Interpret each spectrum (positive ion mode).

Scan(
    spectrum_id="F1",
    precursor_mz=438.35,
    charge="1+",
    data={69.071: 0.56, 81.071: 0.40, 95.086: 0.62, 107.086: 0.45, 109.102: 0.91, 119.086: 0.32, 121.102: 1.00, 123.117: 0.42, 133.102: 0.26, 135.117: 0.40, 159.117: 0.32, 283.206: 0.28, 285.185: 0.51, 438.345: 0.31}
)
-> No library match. Formula: undetermined. Low-mass fragments fit 159.117 C12H15+, 119.086 C9H11+, 109.102 C8H13+, 107.086 C8H11+, 95.086 C7H11+, 81.071 C6H9+, 69.071 C5H9+. Retention time: 313 s.

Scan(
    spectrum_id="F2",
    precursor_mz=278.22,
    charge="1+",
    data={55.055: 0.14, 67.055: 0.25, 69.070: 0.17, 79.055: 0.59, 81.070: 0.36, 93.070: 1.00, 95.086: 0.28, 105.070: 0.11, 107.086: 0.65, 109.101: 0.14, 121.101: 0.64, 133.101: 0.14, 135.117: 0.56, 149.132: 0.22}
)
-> Ion formula probably C18H29O2+. The selected precursor is its M+1 isotope peak. Estimated probability 0.85. Retention time: 317 s.

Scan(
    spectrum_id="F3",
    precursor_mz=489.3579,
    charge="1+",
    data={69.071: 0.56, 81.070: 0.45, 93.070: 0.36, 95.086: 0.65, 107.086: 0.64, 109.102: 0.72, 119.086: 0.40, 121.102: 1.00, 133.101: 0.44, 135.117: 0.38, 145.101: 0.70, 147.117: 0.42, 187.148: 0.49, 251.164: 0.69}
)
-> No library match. Formula: undetermined. Low-mass fragments fit 145.101 C11H13+, 119.086 C9H11+, 109.102 C8H13+, 107.086 C8H11+, 95.086 C7H11+, 93.070 C7H9+, 81.070 C6H9+, 69.071 C5H9+. Retention time: 321 s.

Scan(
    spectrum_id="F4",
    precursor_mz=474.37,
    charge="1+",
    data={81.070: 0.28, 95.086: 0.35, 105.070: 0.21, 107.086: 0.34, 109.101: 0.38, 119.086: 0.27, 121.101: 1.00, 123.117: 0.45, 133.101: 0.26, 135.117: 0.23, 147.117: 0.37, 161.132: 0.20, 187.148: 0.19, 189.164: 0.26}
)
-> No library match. Formula: undetermined. Low-mass fragments fit 161.132 C12H17+, 119.086 C9H11+, 109.101 C8H13+, 107.086 C8H11+, 105.070 C8H9+, 95.086 C7H11+, 81.070 C6H9+. Retention time: 326 s.

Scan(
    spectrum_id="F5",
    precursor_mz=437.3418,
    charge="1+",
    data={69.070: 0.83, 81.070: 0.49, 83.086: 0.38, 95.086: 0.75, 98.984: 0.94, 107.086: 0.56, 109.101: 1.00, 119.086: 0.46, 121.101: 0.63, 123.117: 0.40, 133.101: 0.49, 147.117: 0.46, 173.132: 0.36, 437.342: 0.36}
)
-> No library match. Formula: undetermined. Low-mass fragments fit 173.132 C13H17+, 119.086 C9H11+, 109.101 C8H13+, 107.086 C8H11+, 95.086 C7H11+, 83.086 C6H11+, 81.070 C6H9+, 69.070 C5H9+. Retention time: 318 s.

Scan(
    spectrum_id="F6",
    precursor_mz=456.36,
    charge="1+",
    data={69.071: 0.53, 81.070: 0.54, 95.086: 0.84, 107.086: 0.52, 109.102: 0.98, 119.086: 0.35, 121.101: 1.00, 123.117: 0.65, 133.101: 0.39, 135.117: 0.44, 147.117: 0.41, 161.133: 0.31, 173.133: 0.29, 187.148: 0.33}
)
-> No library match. Formula: undetermined. Low-mass fragments fit 173.133 C13H17+, 161.133 C12H17+, 119.086 C9H11+, 109.102 C8H13+, 107.086 C8H11+, 95.086 C7H11+, 81.070 C6H9+, 69.071 C5H9+. Retention time: 312 s.

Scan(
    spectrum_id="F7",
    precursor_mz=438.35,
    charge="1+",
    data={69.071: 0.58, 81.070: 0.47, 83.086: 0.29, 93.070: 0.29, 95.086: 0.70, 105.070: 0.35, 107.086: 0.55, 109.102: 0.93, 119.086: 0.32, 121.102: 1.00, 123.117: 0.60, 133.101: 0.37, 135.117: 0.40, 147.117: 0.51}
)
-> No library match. Formula: undetermined. Low-mass fragments fit 119.086 C9H11+, 109.102 C8H13+, 107.086 C8H11+, 105.070 C8H9+, 95.086 C7H11+, 93.070 C7H9+, 83.086 C6H11+, 81.070 C6H9+, 69.071 C5H9+. Retention time: 319 s.

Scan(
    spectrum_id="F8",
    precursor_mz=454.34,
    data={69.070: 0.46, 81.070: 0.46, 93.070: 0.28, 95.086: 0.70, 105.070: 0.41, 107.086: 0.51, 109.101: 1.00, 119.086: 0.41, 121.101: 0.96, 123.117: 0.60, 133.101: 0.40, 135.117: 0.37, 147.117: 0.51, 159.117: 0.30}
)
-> Ion formula C30H45O3+; adduct and structure open. The selected precursor is its M+1 isotope peak. Estimated probability 0.91. Retention time: 317 s.

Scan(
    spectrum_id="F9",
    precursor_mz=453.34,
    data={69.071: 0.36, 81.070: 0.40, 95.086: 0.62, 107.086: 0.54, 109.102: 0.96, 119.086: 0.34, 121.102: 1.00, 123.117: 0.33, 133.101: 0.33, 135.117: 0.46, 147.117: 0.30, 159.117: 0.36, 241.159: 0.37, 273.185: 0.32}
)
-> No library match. Formula: undetermined. Low-mass fragments fit 159.117 C12H15+, 119.086 C9H11+, 109.102 C8H13+, 107.086 C8H11+, 95.086 C7H11+, 81.070 C6H9+, 69.071 C5H9+. Retention time: 313 s.

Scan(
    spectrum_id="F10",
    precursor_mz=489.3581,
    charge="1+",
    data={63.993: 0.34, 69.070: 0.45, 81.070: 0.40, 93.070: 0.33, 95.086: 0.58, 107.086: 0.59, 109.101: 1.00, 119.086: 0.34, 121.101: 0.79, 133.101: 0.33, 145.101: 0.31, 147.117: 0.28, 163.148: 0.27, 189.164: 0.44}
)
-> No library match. Formula: undetermined. Low-mass fragments fit 163.148 C12H19+, 145.101 C11H13+, 119.086 C9H11+, 109.101 C8H13+, 107.086 C8H11+, 95.086 C7H11+, 93.070 C7H9+, 81.070 C6H9+, 69.070 C5H9+. Retention time: 325 s.

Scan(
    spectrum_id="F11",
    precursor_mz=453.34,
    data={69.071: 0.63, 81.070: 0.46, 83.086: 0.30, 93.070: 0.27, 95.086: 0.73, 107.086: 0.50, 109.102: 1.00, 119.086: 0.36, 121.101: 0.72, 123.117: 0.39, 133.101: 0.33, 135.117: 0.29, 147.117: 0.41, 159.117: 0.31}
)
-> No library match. Formula: undetermined. Low-mass fragments fit 159.117 C12H15+, 119.086 C9H11+, 109.102 C8H13+, 107.086 C8H11+, 95.086 C7H11+, 93.070 C7H9+, 83.086 C6H11+, 81.070 C6H9+, 69.071 C5H9+. Retention time: 320 s.

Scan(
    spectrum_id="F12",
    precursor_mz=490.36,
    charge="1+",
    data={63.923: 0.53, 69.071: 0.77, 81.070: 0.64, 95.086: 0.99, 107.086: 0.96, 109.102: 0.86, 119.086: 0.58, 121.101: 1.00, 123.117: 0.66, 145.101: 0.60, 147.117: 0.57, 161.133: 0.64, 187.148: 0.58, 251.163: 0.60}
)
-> Ion formula C30H49O5+; adduct and structure open. The selected precursor is its M+1 isotope peak. Estimated probability 0.90. Retention time: 314 s.

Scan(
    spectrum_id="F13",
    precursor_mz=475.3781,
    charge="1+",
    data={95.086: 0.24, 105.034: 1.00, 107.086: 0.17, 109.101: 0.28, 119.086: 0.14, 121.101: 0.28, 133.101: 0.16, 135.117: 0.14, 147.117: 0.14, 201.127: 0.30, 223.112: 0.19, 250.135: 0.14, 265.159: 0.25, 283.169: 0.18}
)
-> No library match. Formula: undetermined. Low-mass fragments fit 119.086 C9H11+, 109.101 C8H13+, 107.086 C8H11+, 95.086 C7H11+. Retention time: 310 s.

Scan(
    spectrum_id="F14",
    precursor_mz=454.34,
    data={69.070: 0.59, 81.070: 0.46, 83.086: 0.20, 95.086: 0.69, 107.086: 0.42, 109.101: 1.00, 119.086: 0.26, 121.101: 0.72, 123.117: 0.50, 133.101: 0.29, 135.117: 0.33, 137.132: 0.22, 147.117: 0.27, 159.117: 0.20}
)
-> Ion formula C30H45O3+; adduct and structure open. The selected precursor is its M+1 isotope peak. Estimated probability 0.92. Retention time: 311 s.

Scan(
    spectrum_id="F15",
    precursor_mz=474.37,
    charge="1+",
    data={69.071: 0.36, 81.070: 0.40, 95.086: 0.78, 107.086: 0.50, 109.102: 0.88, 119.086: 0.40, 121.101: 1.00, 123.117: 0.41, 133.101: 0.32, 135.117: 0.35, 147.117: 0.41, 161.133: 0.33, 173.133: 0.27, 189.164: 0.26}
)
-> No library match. Formula: undetermined. Low-mass fragments fit 173.133 C13H17+, 161.133 C12H17+, 119.086 C9H11+, 109.102 C8H13+, 107.086 C8H11+, 95.086 C7H11+, 81.070 C6H9+, 69.071 C5H9+. Retention time: 317 s.

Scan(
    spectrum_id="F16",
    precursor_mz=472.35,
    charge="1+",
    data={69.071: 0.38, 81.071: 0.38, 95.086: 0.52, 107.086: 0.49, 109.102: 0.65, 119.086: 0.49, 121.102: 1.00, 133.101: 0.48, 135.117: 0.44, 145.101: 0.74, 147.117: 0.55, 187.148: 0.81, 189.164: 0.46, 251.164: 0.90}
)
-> C30H47O4+; most likely C30H46O4 as [M+H]+. No structure assigned. The selected precursor is its M+1 isotope peak. Estimated probability 0.89. Retention time: 313 s.

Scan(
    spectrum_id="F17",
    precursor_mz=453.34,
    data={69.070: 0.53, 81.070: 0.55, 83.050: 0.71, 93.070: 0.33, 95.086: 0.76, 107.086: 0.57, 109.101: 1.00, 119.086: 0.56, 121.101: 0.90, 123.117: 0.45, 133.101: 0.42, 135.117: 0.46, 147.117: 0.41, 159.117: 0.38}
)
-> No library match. Formula: undetermined. Low-mass fragments fit 159.117 C12H15+, 119.086 C9H11+, 109.101 C8H13+, 107.086 C8H11+, 95.086 C7H11+, 93.070 C7H9+, 83.050 C5H7O+, 81.070 C6H9+, 69.070 C5H9+. Retention time: 316 s.

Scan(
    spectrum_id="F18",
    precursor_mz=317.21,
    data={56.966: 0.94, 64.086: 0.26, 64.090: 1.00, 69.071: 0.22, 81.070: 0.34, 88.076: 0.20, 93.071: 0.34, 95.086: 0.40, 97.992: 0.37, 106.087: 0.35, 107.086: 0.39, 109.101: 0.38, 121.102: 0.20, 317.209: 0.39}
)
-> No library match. Formula: undetermined. Low-mass fragments fit 109.101 C8H13+, 107.086 C8H11+, 106.087 C4H12NO2+, 95.086 C7H11+, 93.071 C7H9+, 88.076 C4H10NO+, 81.070 C6H9+, 69.071 C5H9+. Retention time: 321 s.

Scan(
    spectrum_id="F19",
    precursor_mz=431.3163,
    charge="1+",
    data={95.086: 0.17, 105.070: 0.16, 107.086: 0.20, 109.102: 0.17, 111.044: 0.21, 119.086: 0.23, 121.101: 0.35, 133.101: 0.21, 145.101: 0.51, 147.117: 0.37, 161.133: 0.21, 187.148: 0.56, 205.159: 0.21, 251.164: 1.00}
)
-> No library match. Formula: undetermined. Low-mass fragments fit 161.133 C12H17+, 145.101 C11H13+, 119.086 C9H11+, 111.044 C6H7O2+, 109.102 C8H13+, 107.086 C8H11+, 105.070 C8H9+, 95.086 C7H11+. Retention time: 312 s.

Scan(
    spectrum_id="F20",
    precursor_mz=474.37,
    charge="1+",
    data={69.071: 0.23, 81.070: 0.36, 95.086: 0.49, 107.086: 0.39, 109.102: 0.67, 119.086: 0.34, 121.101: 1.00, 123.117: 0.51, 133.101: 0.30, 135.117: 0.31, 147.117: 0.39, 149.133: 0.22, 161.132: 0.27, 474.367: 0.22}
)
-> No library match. Formula: undetermined. Low-mass fragments fit 161.132 C12H17+, 149.133 C11H17+, 119.086 C9H11+, 109.102 C8H13+, 107.086 C8H11+, 95.086 C7H11+, 81.070 C6H9+, 69.071 C5H9+. Retention time: 321 s.

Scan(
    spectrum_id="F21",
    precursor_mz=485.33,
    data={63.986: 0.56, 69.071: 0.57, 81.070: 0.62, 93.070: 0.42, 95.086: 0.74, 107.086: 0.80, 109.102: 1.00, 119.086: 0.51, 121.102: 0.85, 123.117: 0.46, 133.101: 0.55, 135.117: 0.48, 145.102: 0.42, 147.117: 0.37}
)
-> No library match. Formula: undetermined. Low-mass fragments fit 145.102 C11H13+, 119.086 C9H11+, 109.102 C8H13+, 107.086 C8H11+, 95.086 C7H11+, 93.070 C7H9+, 81.070 C6H9+, 69.071 C5H9+. Retention time: 315 s.

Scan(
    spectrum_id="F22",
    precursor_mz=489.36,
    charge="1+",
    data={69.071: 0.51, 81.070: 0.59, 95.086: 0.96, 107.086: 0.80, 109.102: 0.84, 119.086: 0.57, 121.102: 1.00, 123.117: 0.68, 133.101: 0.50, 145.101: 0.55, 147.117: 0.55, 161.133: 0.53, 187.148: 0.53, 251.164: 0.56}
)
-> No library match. Formula: undetermined. Low-mass fragments fit 161.133 C12H17+, 145.101 C11H13+, 119.086 C9H11+, 109.102 C8H13+, 107.086 C8H11+, 95.086 C7H11+, 81.070 C6H9+, 69.071 C5H9+. Retention time: 314 s.

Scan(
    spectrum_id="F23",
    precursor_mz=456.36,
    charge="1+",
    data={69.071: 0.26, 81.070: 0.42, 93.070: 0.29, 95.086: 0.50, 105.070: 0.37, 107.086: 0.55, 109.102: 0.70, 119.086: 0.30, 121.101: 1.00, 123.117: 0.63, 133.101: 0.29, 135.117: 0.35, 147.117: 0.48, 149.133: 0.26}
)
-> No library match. Formula: undetermined. Low-mass fragments fit 149.133 C11H17+, 119.086 C9H11+, 109.102 C8H13+, 107.086 C8H11+, 105.070 C8H9+, 95.086 C7H11+, 93.070 C7H9+, 81.070 C6H9+, 69.071 C5H9+. Retention time: 319 s.

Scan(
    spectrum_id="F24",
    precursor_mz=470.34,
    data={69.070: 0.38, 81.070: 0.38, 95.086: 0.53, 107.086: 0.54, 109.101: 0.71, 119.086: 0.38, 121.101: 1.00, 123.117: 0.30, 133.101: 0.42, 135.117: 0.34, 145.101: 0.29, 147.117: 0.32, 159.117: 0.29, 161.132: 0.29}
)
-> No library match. Formula: undetermined. Low-mass fragments fit 161.132 C12H17+, 159.117 C12H15+, 145.101 C11H13+, 119.086 C9H11+, 109.101 C8H13+, 107.086 C8H11+, 95.086 C7H11+, 81.070 C6H9+, 69.070 C5H9+. Retention time: 316 s.

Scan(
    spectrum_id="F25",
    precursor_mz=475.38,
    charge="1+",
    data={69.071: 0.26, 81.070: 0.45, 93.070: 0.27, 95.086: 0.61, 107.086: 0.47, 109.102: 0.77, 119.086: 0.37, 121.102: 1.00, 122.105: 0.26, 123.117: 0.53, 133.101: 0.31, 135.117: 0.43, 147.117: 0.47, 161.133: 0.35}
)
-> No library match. Formula: undetermined. Low-mass fragments fit 161.133 C12H17+, 119.086 C9H11+, 109.102 C8H13+, 107.086 C8H11+, 95.086 C7H11+, 93.070 C7H9+, 81.070 C6H9+, 69.071 C5H9+. Retention time: 316 s.

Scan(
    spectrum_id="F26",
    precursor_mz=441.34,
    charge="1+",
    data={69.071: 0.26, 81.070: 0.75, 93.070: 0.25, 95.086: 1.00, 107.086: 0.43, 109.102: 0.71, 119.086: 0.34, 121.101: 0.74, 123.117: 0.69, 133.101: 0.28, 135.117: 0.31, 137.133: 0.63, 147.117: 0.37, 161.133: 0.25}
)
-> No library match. Formula: undetermined. Low-mass fragments fit 161.133 C12H17+, 137.133 C10H17+, 119.086 C9H11+, 109.102 C8H13+, 107.086 C8H11+, 95.086 C7H11+, 93.070 C7H9+, 81.070 C6H9+, 69.071 C5H9+. Retention time: 311 s.

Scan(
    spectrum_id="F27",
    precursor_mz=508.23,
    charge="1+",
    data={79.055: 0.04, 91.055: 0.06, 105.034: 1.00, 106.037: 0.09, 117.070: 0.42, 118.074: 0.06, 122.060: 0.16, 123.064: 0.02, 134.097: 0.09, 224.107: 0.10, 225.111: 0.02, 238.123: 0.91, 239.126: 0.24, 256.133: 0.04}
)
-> [M+H]+ of C32H30N2O4, probably Asperphenamate, O=C(NC(COC(=O)C(Cc1ccccc1)NC(=O)c1ccccc1)Cc1ccccc1)c1ccccc1. Class: Carboxylic acids and derivatives. The selected precursor is its M+1 isotope peak. Estimated probability 0.88. Retention time: 322 s.

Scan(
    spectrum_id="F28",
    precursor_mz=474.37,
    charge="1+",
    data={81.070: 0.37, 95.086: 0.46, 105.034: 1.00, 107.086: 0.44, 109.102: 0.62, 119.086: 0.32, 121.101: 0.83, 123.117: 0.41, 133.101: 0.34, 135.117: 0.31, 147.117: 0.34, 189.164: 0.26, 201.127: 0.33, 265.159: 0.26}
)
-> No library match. Formula: undetermined. Low-mass fragments fit 119.086 C9H11+, 109.102 C8H13+, 107.086 C8H11+, 95.086 C7H11+, 81.070 C6H9+. Retention time: 310 s.

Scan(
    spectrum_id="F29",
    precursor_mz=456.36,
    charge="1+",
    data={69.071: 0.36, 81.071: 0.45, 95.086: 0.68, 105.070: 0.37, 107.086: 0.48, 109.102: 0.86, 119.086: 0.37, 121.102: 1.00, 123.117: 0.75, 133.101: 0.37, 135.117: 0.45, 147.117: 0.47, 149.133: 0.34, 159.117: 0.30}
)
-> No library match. Formula: undetermined. Low-mass fragments fit 159.117 C12H15+, 149.133 C11H17+, 119.086 C9H11+, 109.102 C8H13+, 107.086 C8H11+, 105.070 C8H9+, 95.086 C7H11+, 81.071 C6H9+, 69.071 C5H9+. Retention time: 315 s.

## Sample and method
Organism or sample type: Euphorbiaceae
Instrument: Q-Exactive Plus
Preparation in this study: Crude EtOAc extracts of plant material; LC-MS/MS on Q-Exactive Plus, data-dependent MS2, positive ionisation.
Setting: New Caledonia
Extract: ethyl acetate
Method: Q-Exactive Plus, ddMS2, positive mode
Material: plant crude extract
Study: New Caledonian Euphorbiaceae part2
